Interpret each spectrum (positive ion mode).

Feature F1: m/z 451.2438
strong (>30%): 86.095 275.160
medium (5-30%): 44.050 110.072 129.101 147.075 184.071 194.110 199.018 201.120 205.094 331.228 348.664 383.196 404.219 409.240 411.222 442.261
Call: Small ions: 147.075 C5H11N2O3+, 44.050 C2H6N+.

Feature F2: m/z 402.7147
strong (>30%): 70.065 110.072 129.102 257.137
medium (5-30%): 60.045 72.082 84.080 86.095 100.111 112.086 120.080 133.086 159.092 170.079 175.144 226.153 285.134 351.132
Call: Small ions: 120.080 C8H10N+, 100.111 C6H14N+, 84.080 C5H10N+, 72.082 C4H10N+, 70.065 C4H8N+, 60.045 C2H6NO+.

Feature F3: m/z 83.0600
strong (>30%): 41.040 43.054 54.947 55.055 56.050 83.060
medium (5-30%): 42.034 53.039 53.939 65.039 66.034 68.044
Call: Likely formula C4H6N2 ([M+H]+, ion C4H7N2+).

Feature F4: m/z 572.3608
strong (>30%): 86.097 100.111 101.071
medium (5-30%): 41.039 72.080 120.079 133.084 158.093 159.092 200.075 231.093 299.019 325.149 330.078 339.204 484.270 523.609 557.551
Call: Small ions: 101.071 C4H9N2O+, 100.111 C6H14N+, 86.097 C5H12N+, 72.080 C4H10N+, 41.039 C3H5+.

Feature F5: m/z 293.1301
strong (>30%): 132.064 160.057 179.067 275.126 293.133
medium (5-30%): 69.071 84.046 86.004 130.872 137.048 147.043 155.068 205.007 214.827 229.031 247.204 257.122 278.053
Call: No annotation.

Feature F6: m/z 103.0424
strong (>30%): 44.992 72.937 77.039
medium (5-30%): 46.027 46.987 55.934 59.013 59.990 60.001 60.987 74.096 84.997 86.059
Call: Unknown.

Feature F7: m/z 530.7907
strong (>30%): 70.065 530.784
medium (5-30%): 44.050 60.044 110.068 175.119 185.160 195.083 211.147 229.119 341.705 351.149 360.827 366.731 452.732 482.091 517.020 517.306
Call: Small ions: 70.065 C4H8N+, 60.044 C2H6NO+, 44.050 C2H6N+.

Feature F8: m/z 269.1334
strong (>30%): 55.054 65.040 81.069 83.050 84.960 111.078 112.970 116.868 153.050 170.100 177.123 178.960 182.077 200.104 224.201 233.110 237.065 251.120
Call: Small ions: 83.050 C5H7O+, 65.040 C5H5+, 55.054 C4H7+.

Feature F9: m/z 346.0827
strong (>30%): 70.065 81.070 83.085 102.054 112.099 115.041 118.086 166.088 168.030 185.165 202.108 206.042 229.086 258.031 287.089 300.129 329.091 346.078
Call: Small ions: 118.086 C5H12NO2+, 102.054 C4H8NO2+, 83.085 C6H11+, 81.070 C6H9+, 70.065 C4H8N+.

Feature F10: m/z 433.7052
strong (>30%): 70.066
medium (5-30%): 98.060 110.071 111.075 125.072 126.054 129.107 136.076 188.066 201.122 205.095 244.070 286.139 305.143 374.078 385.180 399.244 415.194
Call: Small ions: 136.076 C8H10NO+, 125.072 C6H9N2O+, 70.066 C4H8N+.

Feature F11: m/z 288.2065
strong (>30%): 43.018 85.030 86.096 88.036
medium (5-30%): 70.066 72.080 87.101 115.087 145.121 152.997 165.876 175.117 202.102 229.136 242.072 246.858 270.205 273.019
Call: Small ions: 115.087 C5H11N2O+, 86.096 C5H12N+, 72.080 C4H10N+, 70.066 C4H8N+, 43.018 C2H3O+.

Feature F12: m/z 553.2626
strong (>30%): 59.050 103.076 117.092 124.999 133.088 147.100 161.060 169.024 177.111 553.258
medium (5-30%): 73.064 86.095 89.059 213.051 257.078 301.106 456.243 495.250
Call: Small ions: 117.092 C6H13O2+, 103.076 C5H11O2+, 89.059 C4H9O2+, 59.050 C3H7O+.

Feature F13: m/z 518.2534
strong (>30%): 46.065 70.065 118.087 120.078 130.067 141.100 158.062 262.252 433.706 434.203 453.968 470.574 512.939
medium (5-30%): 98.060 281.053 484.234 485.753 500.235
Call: Small ions: 118.087 C5H12NO2+, 70.065 C4H8N+, 46.065 C2H8N+.

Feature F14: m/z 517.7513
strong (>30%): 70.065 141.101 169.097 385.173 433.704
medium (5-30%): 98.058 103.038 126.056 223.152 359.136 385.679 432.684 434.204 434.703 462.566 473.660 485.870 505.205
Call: Small ions: 126.056 C6H8NO2+, 103.038 C4H7O3+, 70.065 C4H8N+.

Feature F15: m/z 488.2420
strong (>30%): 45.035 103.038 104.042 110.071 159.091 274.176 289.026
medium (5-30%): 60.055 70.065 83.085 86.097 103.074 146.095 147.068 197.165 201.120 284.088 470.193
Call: Small ions: 159.091 C10H11N2+, 86.097 C5H12N+, 83.085 C6H11+, 70.065 C4H8N+, 45.035 C2H5O+.

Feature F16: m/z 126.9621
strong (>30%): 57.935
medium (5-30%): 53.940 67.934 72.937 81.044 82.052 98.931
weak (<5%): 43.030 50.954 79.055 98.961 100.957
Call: Reads as inorganic or metal-containing ion.

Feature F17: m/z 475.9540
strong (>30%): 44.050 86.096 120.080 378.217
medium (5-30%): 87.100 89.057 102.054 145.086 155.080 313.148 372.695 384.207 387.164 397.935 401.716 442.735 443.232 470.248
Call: Small ions: 102.054 C4H8NO2+, 86.096 C5H12N+, 44.050 C2H6N+.

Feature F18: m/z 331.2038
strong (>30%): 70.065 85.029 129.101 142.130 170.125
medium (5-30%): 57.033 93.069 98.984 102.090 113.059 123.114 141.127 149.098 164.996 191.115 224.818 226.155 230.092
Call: Best ion formula, uncertain: C16H31N2O3S+. The call may need more than this one scan.
Peak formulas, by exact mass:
  57.033: C3H5O+
  70.065: C4H8N+
  85.029: C4H5O2+
  93.069: C7H9+
  113.059: C6H9O2+
  129.101: C6H13N2O+
  141.127: C9H17O+
  149.098: C7H17OS+

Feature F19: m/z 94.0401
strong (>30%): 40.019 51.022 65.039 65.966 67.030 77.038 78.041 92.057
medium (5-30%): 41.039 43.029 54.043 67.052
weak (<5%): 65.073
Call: Best ion formula, uncertain: C4H4N3+. The call may need more than this one scan. Some main peaks are unassigned, so the spectrum may be mixed.

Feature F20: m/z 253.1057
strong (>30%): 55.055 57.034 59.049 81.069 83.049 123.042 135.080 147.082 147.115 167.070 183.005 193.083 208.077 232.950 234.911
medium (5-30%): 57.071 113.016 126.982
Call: Precursor loses C2H4O2 to 193.083. Small ions: 59.049 C3H7O+, 57.071 C4H9+, 57.034 C3H5O+, 55.055 C4H7+.

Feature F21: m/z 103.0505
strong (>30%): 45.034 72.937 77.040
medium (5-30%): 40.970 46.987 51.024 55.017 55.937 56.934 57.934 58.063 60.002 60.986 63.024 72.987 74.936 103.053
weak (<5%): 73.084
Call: Small ions: 55.017 C3H3O+, 45.034 C2H5O+.

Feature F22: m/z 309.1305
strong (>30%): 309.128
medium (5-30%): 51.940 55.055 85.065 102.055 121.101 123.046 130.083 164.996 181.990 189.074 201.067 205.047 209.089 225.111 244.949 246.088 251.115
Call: Small ions: 121.101 C9H13+, 102.055 C4H8NO2+, 55.055 C4H7+.

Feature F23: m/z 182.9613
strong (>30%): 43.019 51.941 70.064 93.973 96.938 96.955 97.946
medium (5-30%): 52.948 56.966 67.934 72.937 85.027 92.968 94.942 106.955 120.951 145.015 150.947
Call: No annotation.

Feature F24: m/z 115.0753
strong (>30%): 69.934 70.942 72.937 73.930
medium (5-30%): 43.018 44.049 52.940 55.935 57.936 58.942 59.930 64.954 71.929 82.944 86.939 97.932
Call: Small ions: 44.049 C2H6N+, 43.018 C2H3O+.

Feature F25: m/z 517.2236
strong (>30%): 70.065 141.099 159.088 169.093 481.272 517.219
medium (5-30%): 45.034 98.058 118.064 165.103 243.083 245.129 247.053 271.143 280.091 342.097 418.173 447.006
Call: Small ions: 70.065 C4H8N+, 45.034 C2H5O+.

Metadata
Source: Homo sapiens
Mass spectrometer: 6545 Q-TOF LC/MS
Dataset: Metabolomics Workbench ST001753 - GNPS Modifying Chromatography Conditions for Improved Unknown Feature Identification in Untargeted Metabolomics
